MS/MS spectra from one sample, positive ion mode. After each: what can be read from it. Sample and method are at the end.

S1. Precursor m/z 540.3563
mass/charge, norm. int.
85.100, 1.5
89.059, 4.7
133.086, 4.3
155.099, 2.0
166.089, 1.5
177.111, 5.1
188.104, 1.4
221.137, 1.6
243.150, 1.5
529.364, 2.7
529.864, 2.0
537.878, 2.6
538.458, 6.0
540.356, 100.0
Fragments with one fitting formula: 133.086 C6H13O3+, 89.059 C4H9O2+, 85.100 C6H13+. Often a marker: 133.086 (polyethylene glycol unit), 89.059 (polyethylene glycol unit); isomers are possible. No confident formula. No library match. RT = 450 s

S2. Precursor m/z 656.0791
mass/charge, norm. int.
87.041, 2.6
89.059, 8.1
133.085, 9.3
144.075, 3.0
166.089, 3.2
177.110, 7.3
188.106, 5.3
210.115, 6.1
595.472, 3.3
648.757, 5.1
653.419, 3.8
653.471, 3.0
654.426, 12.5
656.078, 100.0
Fragments with one fitting formula: 133.085 C6H13O3+, 89.059 C4H9O2+. Often a marker: 133.085 (polyethylene glycol unit), 89.059 (polyethylene glycol unit); isomers are possible. No confident formula. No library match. RT = 464 s

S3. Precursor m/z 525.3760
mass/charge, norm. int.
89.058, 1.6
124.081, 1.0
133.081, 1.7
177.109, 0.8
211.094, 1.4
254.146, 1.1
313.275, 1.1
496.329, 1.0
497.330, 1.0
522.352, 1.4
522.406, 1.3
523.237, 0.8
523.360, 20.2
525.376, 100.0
Best ion formula, uncertain: C28H54NaO7+. A better scan would help confirm this. RT = 452 s

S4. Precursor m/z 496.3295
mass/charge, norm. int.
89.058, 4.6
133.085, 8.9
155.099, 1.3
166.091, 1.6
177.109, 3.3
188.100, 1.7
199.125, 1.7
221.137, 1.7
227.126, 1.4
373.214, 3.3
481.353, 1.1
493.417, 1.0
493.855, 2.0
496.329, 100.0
No confident formula. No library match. RT = 452 s

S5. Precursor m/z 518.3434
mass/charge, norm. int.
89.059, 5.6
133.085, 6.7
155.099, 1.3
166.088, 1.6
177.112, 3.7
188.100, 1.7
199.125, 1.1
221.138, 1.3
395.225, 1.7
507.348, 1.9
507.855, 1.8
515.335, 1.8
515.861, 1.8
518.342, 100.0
Fragments with one fitting formula: 89.059 C4H9O2+. Often a marker: 89.059 (polyethylene glycol unit); isomers are possible. No confident formula. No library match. RT = 450 s

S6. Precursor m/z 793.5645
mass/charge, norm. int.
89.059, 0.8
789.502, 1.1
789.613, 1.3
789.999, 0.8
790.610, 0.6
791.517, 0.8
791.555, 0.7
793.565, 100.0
Best ion formula, uncertain: C40H82NaO13+. Another ion of the same compound would help confirm this. RT = 455 s

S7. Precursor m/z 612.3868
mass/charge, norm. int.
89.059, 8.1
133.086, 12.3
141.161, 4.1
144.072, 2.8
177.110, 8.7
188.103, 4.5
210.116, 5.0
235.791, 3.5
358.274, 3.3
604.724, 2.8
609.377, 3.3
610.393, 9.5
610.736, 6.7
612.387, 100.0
Fragments with one fitting formula: 133.086 C6H13O3+, 89.059 C4H9O2+. Often a marker: 133.086 (polyethylene glycol unit), 89.059 (polyethylene glycol unit); isomers are possible. No confident formula. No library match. RT = 467 s

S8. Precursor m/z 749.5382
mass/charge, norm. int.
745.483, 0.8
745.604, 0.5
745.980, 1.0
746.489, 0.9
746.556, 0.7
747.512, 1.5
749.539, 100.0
Best ion formula, uncertain: C38H78NaO12+. Another ion of the same compound would help confirm this. RT = 456 s

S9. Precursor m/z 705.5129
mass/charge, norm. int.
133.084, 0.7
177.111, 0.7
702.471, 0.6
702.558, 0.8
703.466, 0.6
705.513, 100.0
Best ion formula, uncertain: C36H74NaO11+. Another ion of the same compound would help confirm this. RT = 458 s

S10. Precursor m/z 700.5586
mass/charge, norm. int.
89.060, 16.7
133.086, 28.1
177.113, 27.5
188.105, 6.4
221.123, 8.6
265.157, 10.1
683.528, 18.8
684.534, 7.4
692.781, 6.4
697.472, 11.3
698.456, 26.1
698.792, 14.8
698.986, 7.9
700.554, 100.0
Best ion formula, uncertain: C36H78NO11+. A better scan would help confirm this. RT = 459 s

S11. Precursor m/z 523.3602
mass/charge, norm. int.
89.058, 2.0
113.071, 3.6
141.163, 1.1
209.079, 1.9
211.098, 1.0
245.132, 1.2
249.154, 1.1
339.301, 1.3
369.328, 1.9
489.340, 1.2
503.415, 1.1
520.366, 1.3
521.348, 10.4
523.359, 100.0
Best ion formula, uncertain: C28H52NaO7+. A better scan would help confirm this. RT = 456 s

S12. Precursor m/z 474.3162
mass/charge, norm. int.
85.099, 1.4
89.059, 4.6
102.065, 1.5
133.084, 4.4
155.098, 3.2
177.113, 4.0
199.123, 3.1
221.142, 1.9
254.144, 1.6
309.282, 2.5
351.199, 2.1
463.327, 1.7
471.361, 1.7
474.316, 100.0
Fragments with one fitting formula: 102.065 C3H8N3O+, 89.059 C4H9O2+. Often a marker: 89.059 (polyethylene glycol unit); isomers are possible. No confident formula. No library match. RT = 453 s

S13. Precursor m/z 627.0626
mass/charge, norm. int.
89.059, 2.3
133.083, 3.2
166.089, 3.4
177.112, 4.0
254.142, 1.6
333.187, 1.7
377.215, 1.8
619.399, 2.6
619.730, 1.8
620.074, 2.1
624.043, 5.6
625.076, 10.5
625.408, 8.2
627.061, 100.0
Fragments with one fitting formula: 89.059 C4H9O2+. Often a marker: 89.059 (polyethylene glycol unit); isomers are possible. No confident formula. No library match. RT = 465 s

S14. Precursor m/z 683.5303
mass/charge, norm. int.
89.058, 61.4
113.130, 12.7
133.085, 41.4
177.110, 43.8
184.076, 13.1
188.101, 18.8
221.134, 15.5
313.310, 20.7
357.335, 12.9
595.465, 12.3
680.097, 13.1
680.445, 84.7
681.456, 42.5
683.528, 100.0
Best ion formula, uncertain: C36H75O11+. A better scan would help confirm this. RT = 459 s

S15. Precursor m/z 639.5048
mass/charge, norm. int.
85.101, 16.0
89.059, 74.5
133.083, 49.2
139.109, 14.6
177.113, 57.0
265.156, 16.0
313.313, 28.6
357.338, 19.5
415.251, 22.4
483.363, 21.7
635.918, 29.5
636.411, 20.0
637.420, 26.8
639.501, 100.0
Best ion formula, uncertain: C34H71O10+. A better scan would help confirm this. RT = 460 s

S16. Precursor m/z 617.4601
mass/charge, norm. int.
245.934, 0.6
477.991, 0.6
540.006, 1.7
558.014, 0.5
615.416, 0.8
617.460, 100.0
Best ion formula, uncertain: C32H66NaO9+. Another ion of the same compound would help confirm this. RT = 461 s

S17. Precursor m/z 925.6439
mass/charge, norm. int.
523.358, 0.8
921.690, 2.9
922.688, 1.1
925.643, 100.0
Best ion formula, uncertain: C46H94NaO16+. Another ion of the same compound would help confirm this. RT = 452 s

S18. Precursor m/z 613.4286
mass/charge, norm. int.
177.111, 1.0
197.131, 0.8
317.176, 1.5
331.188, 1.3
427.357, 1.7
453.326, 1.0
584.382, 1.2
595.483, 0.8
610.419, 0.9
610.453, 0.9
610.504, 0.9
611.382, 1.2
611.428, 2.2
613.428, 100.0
Composition C32H62NaO9+; not identified further. A better scan would help confirm this. RT = 450 s

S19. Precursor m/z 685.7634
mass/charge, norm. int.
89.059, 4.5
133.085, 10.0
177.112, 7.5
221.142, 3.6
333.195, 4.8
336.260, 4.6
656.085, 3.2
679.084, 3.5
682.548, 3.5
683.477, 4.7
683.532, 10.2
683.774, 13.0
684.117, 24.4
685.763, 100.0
Fragments with one fitting formula: 89.059 C4H9O2+. Often a marker: 89.059 (polyethylene glycol unit); isomers are possible. No confident formula. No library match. RT = 462 s

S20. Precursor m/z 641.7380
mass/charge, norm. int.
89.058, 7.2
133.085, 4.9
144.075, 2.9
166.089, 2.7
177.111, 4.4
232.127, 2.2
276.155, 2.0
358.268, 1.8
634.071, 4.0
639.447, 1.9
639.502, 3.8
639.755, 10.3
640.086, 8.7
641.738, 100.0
Fragments with one fitting formula: 133.085 C6H13O3+. Often a marker: 133.085 (polyethylene glycol unit); isomers are possible. No confident formula. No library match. RT = 464 s

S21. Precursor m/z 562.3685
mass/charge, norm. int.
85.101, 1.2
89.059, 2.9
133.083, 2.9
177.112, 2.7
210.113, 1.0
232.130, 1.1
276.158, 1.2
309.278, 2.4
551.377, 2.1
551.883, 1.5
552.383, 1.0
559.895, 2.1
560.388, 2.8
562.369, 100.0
Fragments with one fitting formula: 89.059 C4H9O2+, 85.101 C6H13+. Often a marker: 89.059 (polyethylene glycol unit); isomers are possible. No confident formula. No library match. RT = 450 s

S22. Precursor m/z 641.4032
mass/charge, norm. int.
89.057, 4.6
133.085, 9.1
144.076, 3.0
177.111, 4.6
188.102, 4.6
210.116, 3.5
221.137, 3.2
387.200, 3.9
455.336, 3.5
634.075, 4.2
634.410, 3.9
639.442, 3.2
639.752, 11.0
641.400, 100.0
Best ion formula, uncertain: C36H58NaO8+. A better scan would help confirm this. RT = 465 s

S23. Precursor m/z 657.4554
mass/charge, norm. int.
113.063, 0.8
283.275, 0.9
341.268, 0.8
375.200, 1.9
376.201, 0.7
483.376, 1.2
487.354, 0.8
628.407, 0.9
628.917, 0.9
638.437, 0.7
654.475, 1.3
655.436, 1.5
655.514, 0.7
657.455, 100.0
Best ion formula, uncertain: C34H66NaO10+. A better scan would help confirm this. RT = 448 s

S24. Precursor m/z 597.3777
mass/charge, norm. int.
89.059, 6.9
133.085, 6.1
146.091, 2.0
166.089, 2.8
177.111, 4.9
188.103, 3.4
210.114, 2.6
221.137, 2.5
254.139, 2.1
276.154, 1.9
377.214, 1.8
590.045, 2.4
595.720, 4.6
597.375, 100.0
Fragments with one fitting formula: 146.091 C5H12N3O2+, 89.059 C4H9O2+. Often a marker: 89.059 (polyethylene glycol unit); isomers are possible. No confident formula. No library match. RT = 466 s

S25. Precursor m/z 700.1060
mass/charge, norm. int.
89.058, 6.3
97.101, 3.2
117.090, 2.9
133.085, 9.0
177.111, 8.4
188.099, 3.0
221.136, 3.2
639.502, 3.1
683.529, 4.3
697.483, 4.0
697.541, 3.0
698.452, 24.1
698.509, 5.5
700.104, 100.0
Fragments with one fitting formula: 97.101 C7H13+. No confident formula. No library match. RT = 460 s

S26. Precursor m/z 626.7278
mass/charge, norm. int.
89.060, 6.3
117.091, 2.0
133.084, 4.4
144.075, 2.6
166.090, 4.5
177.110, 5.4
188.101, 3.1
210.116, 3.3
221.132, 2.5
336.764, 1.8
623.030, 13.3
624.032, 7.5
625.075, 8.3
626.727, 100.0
Fragments with one fitting formula: 117.091 C6H13O2+, 89.060 C4H9O2+. Often a marker: 89.060 (polyethylene glycol unit); isomers are possible. No confident formula. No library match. RT = 466 s

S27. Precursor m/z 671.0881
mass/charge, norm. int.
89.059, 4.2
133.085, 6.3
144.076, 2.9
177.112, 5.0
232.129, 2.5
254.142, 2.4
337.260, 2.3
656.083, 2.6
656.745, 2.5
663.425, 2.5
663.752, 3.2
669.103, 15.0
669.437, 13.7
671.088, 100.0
Fragments with one fitting formula: 133.085 C6H13O3+, 89.059 C4H9O2+. Often a marker: 133.085 (polyethylene glycol unit), 89.059 (polyethylene glycol unit); isomers are possible. No confident formula. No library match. RT = 463 s

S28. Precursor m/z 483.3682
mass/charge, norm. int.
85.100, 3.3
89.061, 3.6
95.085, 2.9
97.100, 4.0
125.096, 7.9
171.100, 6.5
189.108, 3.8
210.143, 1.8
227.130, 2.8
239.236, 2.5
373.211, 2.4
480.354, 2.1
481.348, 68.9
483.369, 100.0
Fragments with one fitting formula: 125.096 C8H13O+, 97.100 C7H13+. No confident formula. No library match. RT = 455 s

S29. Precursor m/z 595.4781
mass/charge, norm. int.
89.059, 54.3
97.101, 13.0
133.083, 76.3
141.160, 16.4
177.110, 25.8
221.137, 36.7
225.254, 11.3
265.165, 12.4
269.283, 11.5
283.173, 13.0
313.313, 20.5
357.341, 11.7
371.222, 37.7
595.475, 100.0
Best ion formula, uncertain: C32H67O9+. A better scan would help confirm this. RT = 461 s
